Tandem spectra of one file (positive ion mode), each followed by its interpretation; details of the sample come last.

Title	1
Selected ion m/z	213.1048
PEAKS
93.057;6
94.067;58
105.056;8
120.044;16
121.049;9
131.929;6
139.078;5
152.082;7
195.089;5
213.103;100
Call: Tentatively 1,3-Diphenylurea, O=C(Nc1ccccc1)Nc1ccccc1 (C13H12N2O, [M+H]+). Observed at 266 s.
Peak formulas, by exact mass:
- 94.067 = C6H8N+
- 120.044 = C7H6NO+
- 213.103 = precursor

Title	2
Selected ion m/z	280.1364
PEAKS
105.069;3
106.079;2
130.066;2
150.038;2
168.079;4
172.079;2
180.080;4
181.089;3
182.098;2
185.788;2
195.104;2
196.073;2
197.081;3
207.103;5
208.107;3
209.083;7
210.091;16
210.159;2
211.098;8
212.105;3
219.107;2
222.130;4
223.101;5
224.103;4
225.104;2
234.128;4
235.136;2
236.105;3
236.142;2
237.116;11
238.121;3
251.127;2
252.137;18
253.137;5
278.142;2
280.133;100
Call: Best ion formula, uncertain: C18H18NO2+. This scan alone may not settle the call. Observed at 269 s.
Peak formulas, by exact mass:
- 105.069 = C8H9+
- 130.066 = C9H8N+
- 180.080 = C13H10N+
- 182.098 = C13H12N+
- 210.091 = C14H12NO+
- 212.105 = C14H14NO+
- 222.130 = C16H16N+
- 234.128 = C17H16N+
- 236.105 = C16H14NO+
- 236.142 = C17H18N+
- 252.137 = C17H18NO+
- 280.133 = precursor

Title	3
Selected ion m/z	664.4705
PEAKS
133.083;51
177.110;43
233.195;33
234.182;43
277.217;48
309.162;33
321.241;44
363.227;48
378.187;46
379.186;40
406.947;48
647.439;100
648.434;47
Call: Best ion formula, uncertain: C34H66NO11+. This scan alone may not settle the call. Observed at 405 s.
Peak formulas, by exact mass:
- 177.110 = C8H17O4+
- 277.217 = C18H29O2+
- 309.162 = C24H21+
- 321.241 = C20H33O3+
- 647.439 = C34H63O11+
- 648.434 = C33H62NO11+

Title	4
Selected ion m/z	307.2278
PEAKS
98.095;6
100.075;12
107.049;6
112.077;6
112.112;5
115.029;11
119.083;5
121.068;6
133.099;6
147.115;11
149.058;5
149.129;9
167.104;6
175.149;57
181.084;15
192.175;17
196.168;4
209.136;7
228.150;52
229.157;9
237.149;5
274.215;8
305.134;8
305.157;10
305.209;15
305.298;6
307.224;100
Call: Best ion formula, uncertain: C19H31O3+. Observed at 473 s.
Peak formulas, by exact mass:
- 107.049 = C7H7O+
- 133.099 = C10H13+
- 147.115 = C11H15+
- 149.058 = C9H9O2+
- 175.149 = C13H19+
- 181.084 = C10H13O3+
- 229.157 = C16H21O+
- 237.149 = C14H21O3+
- 307.224 = precursor

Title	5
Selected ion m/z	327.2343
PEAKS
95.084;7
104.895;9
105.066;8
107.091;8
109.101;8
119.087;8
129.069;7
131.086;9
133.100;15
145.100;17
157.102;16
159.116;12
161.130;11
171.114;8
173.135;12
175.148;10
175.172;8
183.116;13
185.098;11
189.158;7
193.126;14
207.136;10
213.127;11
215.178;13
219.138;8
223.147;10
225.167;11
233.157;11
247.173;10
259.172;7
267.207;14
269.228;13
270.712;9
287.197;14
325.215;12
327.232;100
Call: Best ion formula, uncertain: C22H31O2+. Observed at 557 s.
Peak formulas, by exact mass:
- 95.084 = C7H11+
- 109.101 = C8H13+
- 119.087 = C9H11+
- 129.069 = C10H9+
- 131.086 = C10H11+
- 133.100 = C10H13+
- 145.100 = C11H13+
- 157.102 = C12H13+
- 159.116 = C12H15+
- 175.148 = C13H19+
- 183.116 = C14H15+
- 185.098 = C13H13O+
- 207.136 = C13H19O2+
- 213.127 = C15H17O+
- 215.178 = C16H23+
- 219.138 = C14H19O2+
- 223.147 = C17H19+
- 259.172 = C17H23O2+
- 269.228 = C20H29+
- 327.232 = precursor

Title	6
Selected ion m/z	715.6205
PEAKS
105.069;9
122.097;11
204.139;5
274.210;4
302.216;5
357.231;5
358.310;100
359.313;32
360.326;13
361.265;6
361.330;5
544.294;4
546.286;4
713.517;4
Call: Best ion formula, uncertain: C48H79N2O2+. This scan alone may not settle the call. Observed at 608 s.
Peak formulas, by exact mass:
- 105.069 = C8H9+
- 122.097 = C8H12N+
- 204.139 = C13H18NO+
- 357.231 = C25H29N2+
- 358.310 = C24H40NO+
- 360.326 = C24H42NO+
- 361.265 = C25H33N2+

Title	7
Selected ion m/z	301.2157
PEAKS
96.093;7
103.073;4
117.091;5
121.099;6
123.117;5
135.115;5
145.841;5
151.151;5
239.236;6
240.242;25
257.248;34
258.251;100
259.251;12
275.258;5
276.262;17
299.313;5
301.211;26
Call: Best ion formula, uncertain: C18H30NaO2+. Another ion of the same compound would help confirm this. Much of the strong signal is not assigned to this ion. Observed at 609 s.

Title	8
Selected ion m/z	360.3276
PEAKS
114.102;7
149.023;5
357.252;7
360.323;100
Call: Best ion formula, uncertain: C22H43NNaO+. Another ion of the same compound would help confirm this. Observed at 690 s.

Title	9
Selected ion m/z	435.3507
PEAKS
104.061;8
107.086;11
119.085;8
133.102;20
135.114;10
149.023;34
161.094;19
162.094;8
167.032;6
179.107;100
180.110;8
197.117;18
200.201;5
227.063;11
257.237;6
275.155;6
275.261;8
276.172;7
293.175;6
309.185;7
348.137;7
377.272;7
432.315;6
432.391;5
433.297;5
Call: Best ion formula, uncertain: C27H47O4+. Observed at 716 s.
Chance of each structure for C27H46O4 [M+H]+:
- 0.23 3-O-palmitoylloliolide, CCCCCCCCCCCCCCCC(=O)OC1CC(C)(C)C2=CC(=O)OC2(C)C1
- 0.77 not listed
Peak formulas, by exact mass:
- 107.086 = C8H11+
- 119.085 = C9H11+
- 133.102 = C10H13+
- 149.023 = C8H5O3+
- 167.032 = C8H7O4+
- 179.107 = C11H15O2+
- 197.117 = C11H17O3+
- 275.261 = C16H35O3+
- 293.175 = C17H25O4+
- 377.272 = C23H37O4+

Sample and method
Species: Cyanobacteria
Mass spectrometer: maXis
Preparation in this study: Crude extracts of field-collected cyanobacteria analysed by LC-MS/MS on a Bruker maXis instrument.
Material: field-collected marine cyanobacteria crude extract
Method: maXis LC-MS/MS
Project: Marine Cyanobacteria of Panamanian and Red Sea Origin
